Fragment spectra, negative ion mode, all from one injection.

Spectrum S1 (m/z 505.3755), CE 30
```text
331.266|148
445.354|999 <C25H49O6- loss of C2H4O2>
```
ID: Tentative composition C27H53O8-. Retention time: 731 s.

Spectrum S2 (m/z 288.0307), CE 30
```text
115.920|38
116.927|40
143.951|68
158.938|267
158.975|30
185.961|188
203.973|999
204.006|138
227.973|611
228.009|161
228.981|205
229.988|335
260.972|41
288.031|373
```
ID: Reads as inorganic or metal-containing ion. Retention time: 731 s.

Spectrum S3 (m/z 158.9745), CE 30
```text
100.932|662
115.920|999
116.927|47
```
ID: Reads as inorganic or metal-containing ion. Retention time: 731 s.

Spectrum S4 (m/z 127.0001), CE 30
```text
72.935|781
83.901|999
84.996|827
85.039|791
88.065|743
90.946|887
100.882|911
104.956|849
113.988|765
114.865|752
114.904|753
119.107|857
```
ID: Reads as inorganic or metal-containing ion. Retention time: 731 s.

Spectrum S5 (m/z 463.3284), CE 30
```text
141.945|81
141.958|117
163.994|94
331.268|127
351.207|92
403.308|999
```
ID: Tentative composition C24H47O8-. Retention time: 732 s.

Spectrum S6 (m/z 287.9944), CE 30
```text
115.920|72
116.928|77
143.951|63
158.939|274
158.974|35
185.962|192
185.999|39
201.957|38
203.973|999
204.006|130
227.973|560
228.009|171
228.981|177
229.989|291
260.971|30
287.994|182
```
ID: Reads as inorganic or metal-containing ion. The spectrum may be mixed. Retention time: 732 s.

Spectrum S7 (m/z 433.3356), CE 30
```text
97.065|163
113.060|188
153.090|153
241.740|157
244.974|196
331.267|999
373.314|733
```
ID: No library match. Candidate ion formulas, none certain: C24H49O4S-, score 0.12. Mass differences fit C2H4O2 to 373.314. Retention time: 733 s.

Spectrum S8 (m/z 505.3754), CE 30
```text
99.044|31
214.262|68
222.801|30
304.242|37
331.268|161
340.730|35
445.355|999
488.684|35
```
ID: Tentative composition C27H53O8-. A better scan would help confirm this. Retention time: 733 s.

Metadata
Species: Homo sapiens
Acquired on: Thermo Q Exactive HF hybrid Orbitrap
Preparation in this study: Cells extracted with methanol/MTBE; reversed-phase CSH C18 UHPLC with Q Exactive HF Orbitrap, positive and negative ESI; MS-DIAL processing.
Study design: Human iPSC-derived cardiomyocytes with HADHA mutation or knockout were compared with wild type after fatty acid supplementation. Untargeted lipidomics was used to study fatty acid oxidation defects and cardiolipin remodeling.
Method: reversed phase C18, negative mode
Genotype: HADHA knockout
Treatment: fatty acid supplementation
Material: iPSC-derived cardiomyocytes
Mass range: lowmz
Time: 6 days
Project: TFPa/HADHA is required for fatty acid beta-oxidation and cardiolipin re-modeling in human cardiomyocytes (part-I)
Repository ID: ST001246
